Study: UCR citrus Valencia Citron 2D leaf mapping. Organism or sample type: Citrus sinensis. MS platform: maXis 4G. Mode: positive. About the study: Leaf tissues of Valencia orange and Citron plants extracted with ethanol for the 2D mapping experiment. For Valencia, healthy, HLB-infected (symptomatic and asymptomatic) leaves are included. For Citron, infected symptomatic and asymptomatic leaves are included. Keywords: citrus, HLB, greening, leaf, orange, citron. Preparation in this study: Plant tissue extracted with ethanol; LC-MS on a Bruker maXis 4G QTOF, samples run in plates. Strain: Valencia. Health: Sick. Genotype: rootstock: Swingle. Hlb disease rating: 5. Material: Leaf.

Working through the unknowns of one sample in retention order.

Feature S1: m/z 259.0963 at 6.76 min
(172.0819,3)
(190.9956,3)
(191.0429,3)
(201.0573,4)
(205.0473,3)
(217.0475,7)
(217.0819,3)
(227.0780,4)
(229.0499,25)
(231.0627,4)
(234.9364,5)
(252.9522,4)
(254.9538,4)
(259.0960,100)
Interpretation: Ion formula C15H15O4+; adduct and structure open.

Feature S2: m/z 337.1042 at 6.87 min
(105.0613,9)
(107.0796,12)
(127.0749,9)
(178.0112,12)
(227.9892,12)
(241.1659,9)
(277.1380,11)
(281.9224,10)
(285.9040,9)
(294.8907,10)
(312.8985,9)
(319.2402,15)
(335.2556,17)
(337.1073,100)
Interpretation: Tentative composition C20H17O5+. A better scan would help confirm this.

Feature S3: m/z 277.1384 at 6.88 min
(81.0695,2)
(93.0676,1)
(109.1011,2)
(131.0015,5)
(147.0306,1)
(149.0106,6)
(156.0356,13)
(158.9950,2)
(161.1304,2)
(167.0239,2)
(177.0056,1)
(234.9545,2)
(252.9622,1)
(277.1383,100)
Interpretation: Small ions: 109.1011 C8H13+.

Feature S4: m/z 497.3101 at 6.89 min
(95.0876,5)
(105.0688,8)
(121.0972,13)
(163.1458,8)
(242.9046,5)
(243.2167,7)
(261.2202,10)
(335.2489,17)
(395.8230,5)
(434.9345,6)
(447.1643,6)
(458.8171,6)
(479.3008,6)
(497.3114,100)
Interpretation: Tentative composition C27H45O8+.

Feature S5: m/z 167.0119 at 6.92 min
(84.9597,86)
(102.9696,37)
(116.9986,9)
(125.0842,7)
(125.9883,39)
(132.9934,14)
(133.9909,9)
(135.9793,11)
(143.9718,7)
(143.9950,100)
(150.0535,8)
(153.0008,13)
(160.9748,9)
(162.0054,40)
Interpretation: Likely inorganic or metal-containing ion. (p = 0.80)

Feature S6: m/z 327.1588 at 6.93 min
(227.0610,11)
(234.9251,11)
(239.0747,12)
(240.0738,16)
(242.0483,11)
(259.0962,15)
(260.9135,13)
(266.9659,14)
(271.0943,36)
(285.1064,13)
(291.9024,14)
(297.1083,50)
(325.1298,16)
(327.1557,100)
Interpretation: Ion formula C20H23O4+; adduct and structure open. A better scan would help confirm this. Much of the strong signal is not assigned to this ion.

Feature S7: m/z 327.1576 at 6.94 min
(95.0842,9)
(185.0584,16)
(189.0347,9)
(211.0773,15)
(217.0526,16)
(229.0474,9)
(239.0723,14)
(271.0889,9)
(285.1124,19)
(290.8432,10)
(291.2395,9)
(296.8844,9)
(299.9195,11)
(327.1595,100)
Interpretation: Ion formula C20H23O4+; adduct and structure open. A better scan would help confirm this.

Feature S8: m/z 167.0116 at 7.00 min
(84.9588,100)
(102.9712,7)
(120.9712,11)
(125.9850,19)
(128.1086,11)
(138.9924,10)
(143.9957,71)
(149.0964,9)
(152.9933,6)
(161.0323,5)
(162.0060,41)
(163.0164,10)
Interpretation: Likely inorganic or metal-containing ion. (p = 0.80)

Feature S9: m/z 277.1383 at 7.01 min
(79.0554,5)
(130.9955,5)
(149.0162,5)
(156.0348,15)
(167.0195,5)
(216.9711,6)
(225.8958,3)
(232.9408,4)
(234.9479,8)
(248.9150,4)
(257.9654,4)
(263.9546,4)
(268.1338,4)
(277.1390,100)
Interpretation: Small ions: 79.0554 C6H7+.

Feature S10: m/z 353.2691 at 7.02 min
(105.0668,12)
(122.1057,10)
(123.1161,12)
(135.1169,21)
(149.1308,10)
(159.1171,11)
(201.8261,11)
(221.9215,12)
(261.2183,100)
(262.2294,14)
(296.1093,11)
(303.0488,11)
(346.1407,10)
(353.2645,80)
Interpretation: Small ions: 135.1169 C10H15+.

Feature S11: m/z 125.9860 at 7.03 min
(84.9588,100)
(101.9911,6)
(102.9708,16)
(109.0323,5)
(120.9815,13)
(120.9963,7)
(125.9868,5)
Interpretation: Reads as calcium adduct ion (CaC3H4NO2+). (p = 0.65)

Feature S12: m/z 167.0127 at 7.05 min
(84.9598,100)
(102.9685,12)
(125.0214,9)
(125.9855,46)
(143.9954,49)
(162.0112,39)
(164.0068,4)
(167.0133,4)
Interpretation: Likely inorganic or metal-containing ion. (p = 0.80)

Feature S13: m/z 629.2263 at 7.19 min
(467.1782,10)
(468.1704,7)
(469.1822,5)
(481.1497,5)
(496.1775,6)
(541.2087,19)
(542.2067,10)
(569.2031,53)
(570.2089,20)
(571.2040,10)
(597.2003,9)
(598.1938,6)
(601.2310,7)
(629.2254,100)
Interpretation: Precursor loses CO to 601.2310, CH4O to 597.2003, C2H4O2 to 569.2031.

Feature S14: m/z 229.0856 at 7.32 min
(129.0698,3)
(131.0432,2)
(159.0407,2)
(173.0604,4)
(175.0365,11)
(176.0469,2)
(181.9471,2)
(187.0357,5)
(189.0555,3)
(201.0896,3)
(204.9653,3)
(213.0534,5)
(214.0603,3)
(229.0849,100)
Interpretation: Ion formula C14H13O3+; adduct and structure open.

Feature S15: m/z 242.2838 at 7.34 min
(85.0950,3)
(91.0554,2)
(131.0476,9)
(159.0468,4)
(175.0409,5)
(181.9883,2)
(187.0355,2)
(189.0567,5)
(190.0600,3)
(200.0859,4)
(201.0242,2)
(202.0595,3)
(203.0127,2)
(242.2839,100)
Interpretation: Tentative composition C16H36N+.

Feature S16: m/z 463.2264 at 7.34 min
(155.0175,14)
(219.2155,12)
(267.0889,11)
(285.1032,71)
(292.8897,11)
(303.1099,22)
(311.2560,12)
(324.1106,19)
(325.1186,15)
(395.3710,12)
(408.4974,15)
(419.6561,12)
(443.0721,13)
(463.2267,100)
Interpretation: No annotation.

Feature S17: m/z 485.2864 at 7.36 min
(85.0999,5) (C6H13+)
(98.9791,6)
(99.1157,7) (C7H15+)
(155.1844,5)
(292.9088,6)
(311.2044,6)
(311.2573,40) (C19H35O3+)
(312.2626,15)
(313.2735,100) (C19H37O3+)
(314.2794,15)
(337.3672,5)
(419.1799,6)
(446.8669,7)
(465.2806,8)
Interpretation: Likely the lipid LPG 16:0 (C22H45O9P, [M+H]+). (p = 0.71)

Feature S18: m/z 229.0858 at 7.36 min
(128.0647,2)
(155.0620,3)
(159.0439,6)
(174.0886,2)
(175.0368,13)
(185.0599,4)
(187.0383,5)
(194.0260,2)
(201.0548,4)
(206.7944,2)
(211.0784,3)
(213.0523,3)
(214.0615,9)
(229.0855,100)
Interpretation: Ion formula C14H13O3+; adduct and structure open.

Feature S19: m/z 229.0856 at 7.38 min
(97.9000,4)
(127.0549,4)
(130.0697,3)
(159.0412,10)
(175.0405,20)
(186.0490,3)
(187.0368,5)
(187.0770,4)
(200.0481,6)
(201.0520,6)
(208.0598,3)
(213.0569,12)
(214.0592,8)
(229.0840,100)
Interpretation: Ion C14H13O3+, likely [M+H]+ of C14H12O3; structure open.

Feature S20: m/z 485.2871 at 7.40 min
(123.1145,8)
(278.1862,7)
(311.2584,13) (C19H35O3+)
(313.2719,100) (C19H37O3+)
(314.2778,19)
(326.1153,9)
(350.8684,8)
(359.8687,7)
(368.8813,9)
(377.9970,7)
(428.8444,8)
(440.8328,7)
(464.8730,8)
(483.2451,9)
Interpretation: Likely the lipid LPG 16:0 (C22H45O9P, [M+H]+). (p = 0.75)

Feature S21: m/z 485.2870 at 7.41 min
(194.9496,11)
(266.9352,9)
(287.8979,10)
(311.2191,8)
(311.2520,8)
(313.2737,100) (C19H37O3+)
(314.2313,14)
(315.3735,9)
(328.8815,10)
(347.8531,8)
(363.0416,8)
(420.8499,11)
(422.7510,13)
(483.2455,38)
Interpretation: A weak lead: LPG 16:0, C22H45O9P, [M+H]+. (p = 0.58)

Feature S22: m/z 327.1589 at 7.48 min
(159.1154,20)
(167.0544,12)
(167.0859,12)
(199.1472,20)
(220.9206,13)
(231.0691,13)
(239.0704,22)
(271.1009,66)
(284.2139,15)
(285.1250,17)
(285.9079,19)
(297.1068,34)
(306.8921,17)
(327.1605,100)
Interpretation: Ion formula C20H23O4+; adduct and structure open. A better scan would help confirm this. Much of the strong signal is not assigned to this ion.

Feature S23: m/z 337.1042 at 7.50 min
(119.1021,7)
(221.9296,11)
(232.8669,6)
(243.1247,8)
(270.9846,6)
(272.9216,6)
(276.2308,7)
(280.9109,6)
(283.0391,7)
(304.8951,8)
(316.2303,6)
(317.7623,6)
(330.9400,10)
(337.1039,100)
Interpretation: Ion formula C18H18NaO5+; adduct and structure open. Another ion of the same compound would help confirm this.

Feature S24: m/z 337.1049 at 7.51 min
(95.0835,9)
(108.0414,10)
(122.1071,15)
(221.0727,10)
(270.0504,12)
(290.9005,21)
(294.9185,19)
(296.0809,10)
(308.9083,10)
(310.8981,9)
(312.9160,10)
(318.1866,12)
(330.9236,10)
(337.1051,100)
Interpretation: Ion formula C18H18NaO5+; adduct and structure open. Another ion of the same compound would help confirm this.

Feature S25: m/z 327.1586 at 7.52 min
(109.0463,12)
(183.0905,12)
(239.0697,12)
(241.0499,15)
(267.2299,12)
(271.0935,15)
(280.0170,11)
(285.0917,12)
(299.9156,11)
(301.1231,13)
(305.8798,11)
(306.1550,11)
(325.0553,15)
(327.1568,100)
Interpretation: Tentative composition C20H23O4+. Much of the strong signal is not assigned to this ion.

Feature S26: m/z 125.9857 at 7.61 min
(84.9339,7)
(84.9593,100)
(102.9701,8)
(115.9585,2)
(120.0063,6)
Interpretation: Reads as calcium adduct ion (CaC3H4NO2+). A better scan would help confirm this. (p = 0.88)

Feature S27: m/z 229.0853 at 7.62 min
(145.8905,3)
(155.0849,3) (C12H11+ (loss of C2H2O3))
(158.0686,2)
(158.9330,4)
(159.0390,5)
(161.0226,2) (C9H5O3+ (loss of C5H8))
(173.0595,3) (C11H9O2+ (loss of C3H4O))
(175.0380,30) (C10H7O3+ (loss of C4H6))
(186.9540,3)
(187.0426,5)
(203.1187,3)
(213.0556,4) (C13H9O3+ (loss of CH4))
(214.0596,8)
(229.0839,100) (C14H13O3+ (precursor))
Interpretation: Ion C14H13O3+, likely [M+H]+ of C14H12O3; structure open. Likely class: Coumarins and derivatives. A better scan would help confirm this. (p = 0.80).
Ranked candidates for C14H12O3 [M+H]+: Seselin, CC1(C)C=Cc2c(ccc3ccc(=O)oc23)O1 8%; angenomalin, C=C(C)C1Cc2c(ccc3ccc(=O)oc23)O1 7%; other 85%

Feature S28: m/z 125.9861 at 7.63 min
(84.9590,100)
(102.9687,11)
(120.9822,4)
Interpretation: Reads as calcium adduct ion (CaC3H4NO2+). (p = 0.65)

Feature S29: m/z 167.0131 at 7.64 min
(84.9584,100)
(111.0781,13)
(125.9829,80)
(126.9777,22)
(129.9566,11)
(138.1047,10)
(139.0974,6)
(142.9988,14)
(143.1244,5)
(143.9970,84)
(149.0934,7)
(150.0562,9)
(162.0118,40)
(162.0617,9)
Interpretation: Reads as manganese adduct ion (MnC6H10NO+). (p = 0.63)
